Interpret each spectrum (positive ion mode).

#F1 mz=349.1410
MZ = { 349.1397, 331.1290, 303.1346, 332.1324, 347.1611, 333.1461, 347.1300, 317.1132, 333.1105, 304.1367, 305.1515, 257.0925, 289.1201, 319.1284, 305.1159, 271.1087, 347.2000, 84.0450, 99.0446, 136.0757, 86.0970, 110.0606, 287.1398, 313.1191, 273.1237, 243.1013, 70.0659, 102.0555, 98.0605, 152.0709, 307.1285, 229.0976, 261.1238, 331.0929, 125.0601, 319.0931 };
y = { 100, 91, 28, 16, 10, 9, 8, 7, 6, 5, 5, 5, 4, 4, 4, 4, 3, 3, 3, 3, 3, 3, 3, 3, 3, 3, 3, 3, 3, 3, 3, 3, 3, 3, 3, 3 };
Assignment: Likely formula C17H20N2O6 ([M+H]+, ion C17H21N2O6+). It comes off at 3.1 min.
Assigned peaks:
  257.0925 = C14H13N2O3+ (loss of C3H8O3)
  289.1201 = C15H17N2O4+ (loss of C2H4O2)
  303.1346 = C16H19N2O4+ (loss of CH2O2)
  305.1515 = C16H21N2O4+ (loss of CO2)
  317.1132 = C16H17N2O5+ (loss of CH4O)
  319.1284 = C16H19N2O5+ (loss of CH2O)
  331.1290 = C17H19N2O5+ (loss of H2O)
  333.1105 = C16H17N2O6+ (loss of CH4)
  349.1397 = C17H21N2O6+ precursor

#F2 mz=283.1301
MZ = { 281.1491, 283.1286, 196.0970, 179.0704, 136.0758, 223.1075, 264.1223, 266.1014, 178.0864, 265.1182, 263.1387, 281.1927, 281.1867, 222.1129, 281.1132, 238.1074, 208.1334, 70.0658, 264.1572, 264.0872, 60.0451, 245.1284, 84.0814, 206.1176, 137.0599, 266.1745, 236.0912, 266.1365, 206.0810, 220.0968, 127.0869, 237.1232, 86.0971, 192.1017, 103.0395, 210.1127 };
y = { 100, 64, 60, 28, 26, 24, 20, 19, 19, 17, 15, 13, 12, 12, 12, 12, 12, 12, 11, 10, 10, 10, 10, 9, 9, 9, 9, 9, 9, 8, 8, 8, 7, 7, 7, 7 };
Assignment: Likely formula C13H18N2O5 ([M+H]+, ion C13H19N2O5+). Class: Carboxylic acids and derivatives. It comes off at 3.0 min.
Assigned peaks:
  60.0451 = C2H6NO+
  70.0658 = C4H8N+
  84.0814 = C5H10N+
  86.0971 = C5H12N+
  103.0395 = C4H7O3+
  127.0869 = C6H11N2O+
  136.0758 = C8H10NO+
  137.0599 = C8H9O2+
  178.0864 = C10H12NO2+
  179.0704 = C10H11O3+
  192.1017 = C11H14NO2+ (loss of C2H5NO3)
  196.0970 = C10H14NO3+ (loss of C3H5NO2)
  206.0810 = C11H12NO3+ (loss of C2H7NO2)
  206.1176 = C12H16NO2+ (loss of CH3NO3)
  208.1334 = C12H18NO2+ (loss of CHNO3)
  210.1127 = C11H16NO3+ (loss of C2H3NO2)
  220.0968 = C12H14NO3+ (loss of CH5NO2)
  222.1129 = C12H16NO3+ (loss of CH3NO2)
  223.1075 = C11H15N2O3+ (loss of C2H4O2)
  236.0912 = C12H14NO4+ (loss of CH5NO)
  237.1232 = C12H17N2O3+ (loss of CH2O2)
  238.1074 = C12H16NO4+ (loss of CH3NO)
  265.1182 = C13H17N2O4+ (loss of H2O)
  283.1286 = C13H19N2O5+ precursor

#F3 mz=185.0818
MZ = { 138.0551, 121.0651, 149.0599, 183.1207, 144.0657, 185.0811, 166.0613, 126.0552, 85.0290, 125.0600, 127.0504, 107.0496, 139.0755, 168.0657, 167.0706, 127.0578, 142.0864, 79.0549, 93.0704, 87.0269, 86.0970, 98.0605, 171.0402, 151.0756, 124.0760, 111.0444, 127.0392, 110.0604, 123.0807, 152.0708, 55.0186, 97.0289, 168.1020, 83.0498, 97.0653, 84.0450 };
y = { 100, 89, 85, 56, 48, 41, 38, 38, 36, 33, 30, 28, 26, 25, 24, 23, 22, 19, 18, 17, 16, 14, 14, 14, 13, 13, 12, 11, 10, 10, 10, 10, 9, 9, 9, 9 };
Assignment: Precursor loses 2 H2O to 149.0599, CH2O2 to 139.0755, C2H4O2 to 125.0600, CH2O2 + H2O to 121.0651. Low-mass fragments fit 111.0444 C6H7O2+, 110.0604 C6H8NO+, 107.0496 C7H7O+, 97.0653 C6H9O+, 97.0289 C5H5O2+, 93.0704 C7H9+, 85.0290 C4H5O2+, 83.0498 C5H7O+, 79.0549 C6H7+, 55.0186 C3H3O+. No confident formula. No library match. It comes off at 3.1 min.

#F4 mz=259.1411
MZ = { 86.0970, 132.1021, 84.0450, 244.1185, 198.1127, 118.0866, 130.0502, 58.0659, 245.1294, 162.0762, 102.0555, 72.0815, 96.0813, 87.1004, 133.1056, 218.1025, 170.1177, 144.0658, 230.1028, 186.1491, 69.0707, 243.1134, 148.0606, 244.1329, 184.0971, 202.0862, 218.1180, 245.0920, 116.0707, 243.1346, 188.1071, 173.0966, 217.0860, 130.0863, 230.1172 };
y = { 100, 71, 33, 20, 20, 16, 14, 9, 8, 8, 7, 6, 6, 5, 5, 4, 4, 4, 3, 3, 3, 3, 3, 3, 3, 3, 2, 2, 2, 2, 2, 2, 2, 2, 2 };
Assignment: Low-mass fragments fit 130.0502 C5H8NO3+, 118.0866 C5H12NO2+, 102.0555 C4H8NO2+, 96.0813 C6H10N+, 86.0970 C5H12N+, 84.0450 C4H6NO+, 72.0815 C4H10N+, 58.0659 C3H8N+. Possible markers: 86.0970 (leucine or isoleucine immonium), 84.0450 (glutamate or glutamine fragment). Ranked ion formulas (unconfirmed): C10H19N4O4+ 0.27. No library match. It comes off at 3.0 min.

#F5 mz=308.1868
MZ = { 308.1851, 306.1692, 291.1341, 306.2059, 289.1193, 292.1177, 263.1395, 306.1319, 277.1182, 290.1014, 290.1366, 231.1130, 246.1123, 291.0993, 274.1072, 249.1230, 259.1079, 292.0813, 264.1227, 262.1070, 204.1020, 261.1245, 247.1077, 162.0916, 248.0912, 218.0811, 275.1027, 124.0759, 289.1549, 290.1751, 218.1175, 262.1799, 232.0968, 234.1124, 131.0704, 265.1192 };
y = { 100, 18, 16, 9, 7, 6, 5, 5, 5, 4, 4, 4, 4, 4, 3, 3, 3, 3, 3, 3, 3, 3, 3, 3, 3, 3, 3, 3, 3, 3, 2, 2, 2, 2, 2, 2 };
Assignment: Precursor loses H2O to 290.1751, CH2O2 to 262.1799. No confident formula. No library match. It comes off at 3.0 min.

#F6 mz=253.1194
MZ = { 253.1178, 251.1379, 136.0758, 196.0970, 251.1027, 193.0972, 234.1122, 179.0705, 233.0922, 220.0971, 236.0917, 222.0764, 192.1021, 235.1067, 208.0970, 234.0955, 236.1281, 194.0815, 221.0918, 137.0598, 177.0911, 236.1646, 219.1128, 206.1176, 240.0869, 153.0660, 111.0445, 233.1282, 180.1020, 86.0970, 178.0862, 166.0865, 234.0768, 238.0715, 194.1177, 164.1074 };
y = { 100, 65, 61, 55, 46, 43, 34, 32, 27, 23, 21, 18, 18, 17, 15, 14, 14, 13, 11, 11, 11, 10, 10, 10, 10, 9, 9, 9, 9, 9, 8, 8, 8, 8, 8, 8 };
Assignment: Likely formula C12H16N2O4 ([M+H]+, ion C12H17N2O4+). It comes off at 3.0 min.
Assigned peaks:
  86.0970 = C5H12N+
  111.0445 = C6H7O2+
  136.0758 = C8H10NO+
  137.0598 = C8H9O2+
  153.0660 = C7H9N2O2+
  164.1074 = C10H14NO+ (loss of C2H3NO3)
  166.0865 = C9H12NO2+ (loss of C3H5NO2)
  177.0911 = C11H13O2+ (loss of CH4N2O2)
  178.0862 = C10H12NO2+ (loss of C2H5NO2)
  179.0705 = C10H11O3+ (loss of C2H6N2O)
  180.1020 = C10H14NO2+ (loss of C2H3NO2)
  192.1021 = C11H14NO2+ (loss of CH3NO2)
  193.0972 = C10H13N2O2+ (loss of C2H4O2)
  194.0815 = C10H12NO3+ (loss of C2H5NO)
  194.1177 = C11H16NO2+ (loss of CHNO2)
  196.0970 = C10H14NO3+ (loss of C2H3NO)
  208.0970 = C11H14NO3+ (loss of CH3NO)
  221.0918 = C11H13N2O3+ (loss of CH4O)
  222.0764 = C11H12NO4+ (loss of CH5N)
  236.0917 = C12H14NO4+ (loss of NH3)
  253.1178 = C12H17N2O4+ precursor

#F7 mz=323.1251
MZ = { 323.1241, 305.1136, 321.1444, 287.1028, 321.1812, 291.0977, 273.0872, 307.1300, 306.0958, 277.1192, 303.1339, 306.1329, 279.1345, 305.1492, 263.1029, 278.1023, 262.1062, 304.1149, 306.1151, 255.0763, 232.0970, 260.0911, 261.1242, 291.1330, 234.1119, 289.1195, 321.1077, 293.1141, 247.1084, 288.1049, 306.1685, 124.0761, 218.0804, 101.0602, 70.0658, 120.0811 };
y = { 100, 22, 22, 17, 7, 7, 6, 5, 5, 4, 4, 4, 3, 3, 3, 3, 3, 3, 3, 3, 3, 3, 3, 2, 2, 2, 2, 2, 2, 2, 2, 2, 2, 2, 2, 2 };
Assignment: Ion formula probably C15H19N2O6+. It comes off at 3.0 min.
Assigned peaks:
  70.0658 = C4H8N+
  101.0602 = C5H9O2+
  120.0811 = C8H10N+
  124.0761 = C7H10NO+
  232.0970 = C13H14NO3+ (loss of C2H5NO3)
  234.1119 = C13H16NO3+ (loss of C2H3NO3)
  247.1084 = C13H15N2O3+ (loss of C2H4O3)
  255.0763 = C14H11N2O3+ (loss of CH8O3)
  260.0911 = C14H14NO4+ (loss of CH5NO2)
  261.1242 = C14H17N2O3+ (loss of CH2O3)
  263.1029 = C13H15N2O4+ (loss of C2H4O2)
  273.0872 = C14H13N2O4+ (loss of CH6O2)
  277.1192 = C14H17N2O4+ (loss of CH2O2)
  278.1023 = C14H16NO5+ (loss of CH3NO)
  279.1345 = C14H19N2O4+ (loss of CO2)
  287.1028 = C15H15N2O4+ (loss of 2 H2O)
  291.0977 = C14H15N2O5+ (loss of CH4O)
  293.1141 = C14H17N2O5+ (loss of CH2O)
  305.1136 = C15H17N2O5+ (loss of H2O)
  323.1241 = C15H19N2O6+ precursor

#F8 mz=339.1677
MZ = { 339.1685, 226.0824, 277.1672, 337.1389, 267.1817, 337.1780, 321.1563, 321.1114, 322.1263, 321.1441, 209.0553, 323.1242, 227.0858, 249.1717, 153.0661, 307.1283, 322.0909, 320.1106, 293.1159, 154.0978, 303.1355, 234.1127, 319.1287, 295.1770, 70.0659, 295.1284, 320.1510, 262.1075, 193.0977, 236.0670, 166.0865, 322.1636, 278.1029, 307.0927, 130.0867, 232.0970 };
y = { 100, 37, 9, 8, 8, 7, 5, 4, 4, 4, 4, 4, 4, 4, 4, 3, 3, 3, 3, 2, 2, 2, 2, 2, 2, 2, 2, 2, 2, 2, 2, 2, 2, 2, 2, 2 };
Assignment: Ion formula probably C15H23N4O5+. The call may need more than this one scan. It comes off at 3.0 min.
Assigned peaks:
  70.0659 = C4H8N+
  130.0867 = C6H12NO2+
  153.0661 = C7H9N2O2+
  154.0978 = C7H12N3O+
  166.0865 = C9H12NO2+
  193.0977 = C10H13N2O2+
  209.0553 = C9H9N2O4+
  226.0824 = C9H12N3O4+
  232.0970 = C13H14NO3+
  234.1127 = C13H16NO3+
  236.0670 = C10H10N3O4+
  249.1717 = C13H21N4O+ (loss of C2H2O4)
  262.1075 = C14H16NO4+ (loss of CH7N3O)
  267.1817 = C13H23N4O2+ (loss of C2O3)
  277.1672 = C14H21N4O2+ (loss of CH2O3)
  278.1029 = C14H16NO5+ (loss of CH7N3)
  295.1284 = C14H19N2O5+ (loss of CH4N2)
  295.1770 = C14H23N4O3+ (loss of CO2)
  321.1563 = C15H21N4O4+ (loss of H2O)
  339.1685 = C15H23N4O5+ precursor

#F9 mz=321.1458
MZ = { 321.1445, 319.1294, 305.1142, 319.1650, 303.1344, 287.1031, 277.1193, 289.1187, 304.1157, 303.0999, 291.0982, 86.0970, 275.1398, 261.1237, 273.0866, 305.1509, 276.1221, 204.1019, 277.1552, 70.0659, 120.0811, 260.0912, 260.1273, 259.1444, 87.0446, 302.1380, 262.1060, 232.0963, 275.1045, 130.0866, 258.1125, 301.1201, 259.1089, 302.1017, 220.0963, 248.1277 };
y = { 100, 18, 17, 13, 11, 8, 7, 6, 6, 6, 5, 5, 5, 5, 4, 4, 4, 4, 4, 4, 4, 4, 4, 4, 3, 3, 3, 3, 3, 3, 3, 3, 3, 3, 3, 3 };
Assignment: Ion formula C16H21N2O5+; adduct and structure open. It comes off at 3.0 min.
Assigned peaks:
  70.0659 = C4H8N+
  86.0970 = C5H12N+
  87.0446 = C4H7O2+
  120.0811 = C8H10N+
  130.0866 = C6H12NO2+
  204.1019 = C12H14NO2+
  220.0963 = C12H14NO3+
  232.0963 = C13H14NO3+ (loss of C3H7NO2)
  248.1277 = C14H18NO3+ (loss of C2H3NO2)
  258.1125 = C15H16NO3+ (loss of CH5NO2)
  259.1089 = C14H15N2O3+ (loss of C2H6O2)
  259.1444 = C15H19N2O2+ (loss of CH2O3)
  260.0912 = C14H14NO4+ (loss of C2H7NO)
  260.1273 = C15H18NO3+ (loss of CH3NO2)
  261.1237 = C14H17N2O3+ (loss of C2H4O2)
  273.0866 = C14H13N2O4+ (loss of C2H8O)
  275.1045 = C14H15N2O4+ (loss of C2H6O)
  275.1398 = C15H19N2O3+ (loss of CH2O2)
  276.1221 = C15H18NO4+ (loss of CH3NO)
  277.1193 = C14H17N2O4+ (loss of C2H4O)
  277.1552 = C15H21N2O3+ (loss of CO2)
  287.1031 = C15H15N2O4+ (loss of CH6O)
  289.1187 = C15H17N2O4+ (loss of CH4O)
  291.0982 = C14H15N2O5+ (loss of C2H6)
  303.1344 = C16H19N2O4+ (loss of H2O)
  305.1142 = C15H17N2O5+ (loss of CH4)
  321.1445 = C16H21N2O5+ precursor

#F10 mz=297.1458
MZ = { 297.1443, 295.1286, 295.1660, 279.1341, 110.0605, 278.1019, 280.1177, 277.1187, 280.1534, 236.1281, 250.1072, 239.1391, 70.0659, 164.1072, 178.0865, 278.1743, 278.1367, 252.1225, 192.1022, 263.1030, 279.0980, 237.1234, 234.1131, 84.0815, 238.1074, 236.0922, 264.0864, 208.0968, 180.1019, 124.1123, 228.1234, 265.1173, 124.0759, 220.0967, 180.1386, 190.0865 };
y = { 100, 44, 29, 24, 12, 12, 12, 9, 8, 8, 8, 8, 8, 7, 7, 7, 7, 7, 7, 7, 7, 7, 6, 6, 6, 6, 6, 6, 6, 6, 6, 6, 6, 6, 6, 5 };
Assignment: Ion formula probably C14H21N2O5+. It comes off at 3.0 min.
Assigned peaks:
  70.0659 = C4H8N+
  84.0815 = C5H10N+
  110.0605 = C6H8NO+
  124.0759 = C7H10NO+
  124.1123 = C8H14N+
  164.1072 = C10H14NO+
  178.0865 = C10H12NO2+
  180.1019 = C10H14NO2+
  180.1386 = C11H18NO+
  190.0865 = C11H12NO2+
  192.1022 = C11H14NO2+
  208.0968 = C11H14NO3+ (loss of C3H7NO2)
  220.0967 = C12H14NO3+ (loss of C2H7NO2)
  228.1234 = C11H18NO4+ (loss of C3H3NO)
  234.1131 = C13H16NO3+ (loss of CH5NO2)
  236.0922 = C12H14NO4+ (loss of C2H7NO)
  236.1281 = C13H18NO3+ (loss of CH3NO2)
  237.1234 = C12H17N2O3+ (loss of C2H4O2)
  238.1074 = C12H16NO4+ (loss of C2H5NO)
  239.1391 = C12H19N2O3+ (loss of C2H2O2)
  250.1072 = C13H16NO4+ (loss of CH5NO)
  252.1225 = C13H18NO4+ (loss of CH3NO)
  263.1030 = C13H15N2O4+ (loss of CH6O)
  279.1341 = C14H19N2O4+ (loss of H2O)
  280.1177 = C14H18NO5+ (loss of NH3)
  297.1443 = C14H21N2O5+ precursor

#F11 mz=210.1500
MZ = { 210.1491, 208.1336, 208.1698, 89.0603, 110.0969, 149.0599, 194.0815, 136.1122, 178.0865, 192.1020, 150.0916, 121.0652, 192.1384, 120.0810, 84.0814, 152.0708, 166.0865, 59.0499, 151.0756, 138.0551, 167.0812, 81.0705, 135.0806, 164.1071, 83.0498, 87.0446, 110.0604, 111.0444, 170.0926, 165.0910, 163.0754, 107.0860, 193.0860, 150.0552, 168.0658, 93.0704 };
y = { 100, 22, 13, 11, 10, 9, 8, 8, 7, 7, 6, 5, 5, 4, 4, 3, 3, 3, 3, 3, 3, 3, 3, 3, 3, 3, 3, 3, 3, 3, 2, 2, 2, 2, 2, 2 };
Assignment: Likely formula C12H19NO2 ([M+H]+, ion C12H20NO2+). It comes off at 3.0 min.
Assigned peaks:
  59.0499 = C3H7O+
  81.0705 = C6H9+
  83.0498 = C5H7O+
  84.0814 = C5H10N+
  87.0446 = C4H7O2+
  93.0704 = C7H9+
  107.0860 = C8H11+
  110.0604 = C6H8NO+
  110.0969 = C7H12N+
  111.0444 = C6H7O2+ (loss of C6H13N)
  120.0810 = C8H10N+ (loss of C4H10O2)
  121.0652 = C8H9O+ (loss of C4H11NO)
  135.0806 = C9H11O+ (loss of C3H9NO)
  136.1122 = C9H14N+ (loss of C3H6O2)
  138.0551 = C7H8NO2+ (loss of C5H12)
  150.0916 = C9H12NO+ (loss of C3H8O)
  151.0756 = C9H11O2+ (loss of C3H9N)
  152.0708 = C8H10NO2+ (loss of C4H10)
  164.1071 = C10H14NO+ (loss of C2H6O)
  165.0910 = C10H13O2+ (loss of C2H7N)
  166.0865 = C9H12NO2+ (loss of C3H8)
  192.1384 = C12H18NO+ (loss of H2O)
  210.1491 = C12H20NO2+ precursor

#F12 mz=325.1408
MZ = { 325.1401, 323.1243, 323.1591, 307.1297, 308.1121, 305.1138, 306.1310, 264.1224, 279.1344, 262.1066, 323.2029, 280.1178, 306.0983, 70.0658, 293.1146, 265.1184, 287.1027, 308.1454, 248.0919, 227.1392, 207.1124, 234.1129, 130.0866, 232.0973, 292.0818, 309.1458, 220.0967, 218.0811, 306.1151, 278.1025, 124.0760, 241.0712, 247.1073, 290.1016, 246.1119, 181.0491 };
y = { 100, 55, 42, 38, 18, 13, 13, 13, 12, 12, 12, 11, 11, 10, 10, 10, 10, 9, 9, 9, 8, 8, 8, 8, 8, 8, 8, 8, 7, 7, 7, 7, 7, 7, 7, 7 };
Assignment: Ion formula C15H21N2O6+; adduct and structure open. It comes off at 3.0 min.
Assigned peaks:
  70.0658 = C4H8N+
  124.0760 = C7H10NO+
  130.0866 = C6H12NO2+
  181.0491 = C9H9O4+
  207.1124 = C11H15N2O2+
  218.0811 = C12H12NO3+
  220.0967 = C12H14NO3+
  227.1392 = C11H19N2O3+ (loss of C4H2O3)
  232.0973 = C13H14NO3+ (loss of C2H7NO3)
  234.1129 = C13H16NO3+ (loss of C2H5NO3)
  241.0712 = C11H13O6+ (loss of C4H8N2)
  246.1119 = C14H16NO3+ (loss of CH5NO3)
  247.1073 = C13H15N2O3+ (loss of C2H6O3)
  248.0919 = C13H14NO4+ (loss of C2H7NO2)
  262.1066 = C14H16NO4+ (loss of CH5NO2)
  264.1224 = C14H18NO4+ (loss of CH3NO2)
  265.1184 = C13H17N2O4+ (loss of C2H4O2)
  278.1025 = C14H16NO5+ (loss of CH5NO)
  279.1344 = C14H19N2O4+ (loss of CH2O2)
  280.1178 = C14H18NO5+ (loss of CH3NO)
  290.1016 = C15H16NO5+ (loss of H2O + NH3)
  293.1146 = C14H17N2O5+ (loss of CH4O)
  307.1297 = C15H19N2O5+ (loss of H2O)
  308.1121 = C15H18NO6+ (loss of NH3)
  325.1401 = C15H21N2O6+ precursor

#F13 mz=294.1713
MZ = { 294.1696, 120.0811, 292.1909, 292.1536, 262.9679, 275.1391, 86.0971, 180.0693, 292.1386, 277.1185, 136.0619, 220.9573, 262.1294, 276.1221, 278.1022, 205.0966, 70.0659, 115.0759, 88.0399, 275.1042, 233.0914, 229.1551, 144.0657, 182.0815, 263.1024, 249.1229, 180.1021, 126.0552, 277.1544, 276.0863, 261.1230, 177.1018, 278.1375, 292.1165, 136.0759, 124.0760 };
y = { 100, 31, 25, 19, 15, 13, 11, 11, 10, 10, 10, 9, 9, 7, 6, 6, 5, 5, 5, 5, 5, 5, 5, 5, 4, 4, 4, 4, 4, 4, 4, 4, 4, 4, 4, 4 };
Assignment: Ion formula probably C16H24NO4+. The call may need more than this one scan. It comes off at 3.1 min.

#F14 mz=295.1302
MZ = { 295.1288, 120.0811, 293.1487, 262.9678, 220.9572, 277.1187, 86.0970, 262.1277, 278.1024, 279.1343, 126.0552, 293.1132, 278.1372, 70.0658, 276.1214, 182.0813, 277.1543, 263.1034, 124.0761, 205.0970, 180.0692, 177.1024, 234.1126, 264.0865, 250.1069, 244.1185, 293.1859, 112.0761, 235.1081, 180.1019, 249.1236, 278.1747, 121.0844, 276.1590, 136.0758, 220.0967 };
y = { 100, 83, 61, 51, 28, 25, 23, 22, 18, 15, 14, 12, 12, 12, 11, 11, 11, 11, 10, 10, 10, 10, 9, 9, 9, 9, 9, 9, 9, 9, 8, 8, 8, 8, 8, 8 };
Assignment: Likely formula C14H18N2O5 ([M+H]+, ion C14H19N2O5+). Class: Carboxylic acids and derivatives. It comes off at 3.1 min.
Assigned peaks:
  70.0658 = C4H8N+
  86.0970 = C5H12N+
  112.0761 = C6H10NO+
  120.0811 = C8H10N+
  124.0761 = C7H10NO+
  126.0552 = C6H8NO2+
  136.0758 = C8H10NO+
  177.1024 = C10H13N2O+
  180.0692 = C12H8N2+•
  180.1019 = C10H14NO2+
  182.0813 = C9H12NO3+
  205.0970 = C11H13N2O2+ (loss of C3H6O3)
  220.0967 = C12H14NO3+ (loss of C2H5NO2)
  234.1126 = C13H16NO3+ (loss of CH3NO2)
  235.1081 = C12H15N2O3+ (loss of C2H4O2)
  249.1236 = C13H17N2O3+ (loss of CH2O2)
  250.1069 = C13H16NO4+ (loss of CH3NO)
  263.1034 = C13H15N2O4+ (loss of CH4O)
  264.0865 = C13H14NO5+ (loss of CH5N)
  277.1187 = C14H17N2O4+ (loss of H2O)
  278.1024 = C14H16NO5+ (loss of NH3)
  295.1288 = C14H19N2O5+ precursor
Candidates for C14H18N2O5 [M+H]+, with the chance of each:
  0.24 Aspartame, COC(=O)C(Cc1ccccc1)NC(=O)C(N)CC(=O)O
  0.04 Glutamylphenylalanine, NC(CCC(=O)NC(Cc1ccccc1)C(=O)O)C(=O)O
  0.72 other

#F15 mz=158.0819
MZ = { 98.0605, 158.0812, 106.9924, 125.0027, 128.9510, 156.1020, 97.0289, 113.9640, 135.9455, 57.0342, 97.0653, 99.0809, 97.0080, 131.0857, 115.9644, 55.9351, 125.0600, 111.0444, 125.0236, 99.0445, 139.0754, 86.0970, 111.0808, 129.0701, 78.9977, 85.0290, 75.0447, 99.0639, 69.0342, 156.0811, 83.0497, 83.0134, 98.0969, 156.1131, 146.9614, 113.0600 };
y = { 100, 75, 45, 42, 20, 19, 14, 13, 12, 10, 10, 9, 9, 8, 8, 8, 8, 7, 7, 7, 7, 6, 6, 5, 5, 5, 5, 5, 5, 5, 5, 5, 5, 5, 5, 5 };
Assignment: Likely formula C7H11NO3 ([M+H]+, ion C7H12NO3+). It comes off at 3.0 min.

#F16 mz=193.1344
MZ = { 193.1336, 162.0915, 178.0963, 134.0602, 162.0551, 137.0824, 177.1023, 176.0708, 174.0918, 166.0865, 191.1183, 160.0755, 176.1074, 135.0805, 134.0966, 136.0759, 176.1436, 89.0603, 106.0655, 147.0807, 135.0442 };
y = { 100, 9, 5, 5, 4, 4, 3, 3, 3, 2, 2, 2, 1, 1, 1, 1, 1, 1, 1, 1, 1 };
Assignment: Likely formula C11H16N2O ([M+H]+, ion C11H17N2O+). It comes off at 3.1 min.

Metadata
Listed for the study as a whole: Synechococcus, environmental samples
Mass spectrometer: Q Exactive HF-X
Preparation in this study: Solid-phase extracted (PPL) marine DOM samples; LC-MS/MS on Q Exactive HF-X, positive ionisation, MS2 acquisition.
Method: positive mode, MS2, Q Exactive HF-X
Title: DOM Interlab-LCMS 2021 - lab 18
Accession: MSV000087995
